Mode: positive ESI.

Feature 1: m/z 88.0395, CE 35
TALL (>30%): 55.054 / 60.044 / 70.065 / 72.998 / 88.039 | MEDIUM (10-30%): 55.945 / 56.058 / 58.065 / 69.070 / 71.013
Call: Ion formula C3H6NO2+; adduct and structure open. Possibly formed in the source. The spectrum may be mixed. Elutes at 881 s.

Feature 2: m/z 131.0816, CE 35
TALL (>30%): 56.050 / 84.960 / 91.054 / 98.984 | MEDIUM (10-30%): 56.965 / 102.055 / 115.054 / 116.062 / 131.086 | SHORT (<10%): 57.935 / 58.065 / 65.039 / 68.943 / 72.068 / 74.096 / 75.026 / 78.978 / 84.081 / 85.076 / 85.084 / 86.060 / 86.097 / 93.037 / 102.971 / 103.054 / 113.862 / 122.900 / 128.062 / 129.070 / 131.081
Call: Likely formula C5H10N2O2 ([M+H]+, ion C5H11N2O2+). Some main peaks are unassigned, so the spectrum may be mixed. The spectrum may be mixed. Elutes at 882 s.

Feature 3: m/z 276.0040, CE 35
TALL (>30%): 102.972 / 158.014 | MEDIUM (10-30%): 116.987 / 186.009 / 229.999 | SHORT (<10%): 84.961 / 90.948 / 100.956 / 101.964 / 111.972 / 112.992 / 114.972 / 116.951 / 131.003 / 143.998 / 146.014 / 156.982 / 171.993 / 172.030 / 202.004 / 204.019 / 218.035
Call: Likely iron adduct ion: FeC7H12N2O6+. Confidence 0.91. Elutes at 882 s.

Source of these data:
Mass spectrometer: Thermo Orbitrap ID-X tribrid
Run type: pooled QC
This injection: chromatography: Reversed phase; Thermo Accucore C18 (100 2.1mm, 2.6um); material: Blood (plasma)
Project: Metabolomics of COVID patients
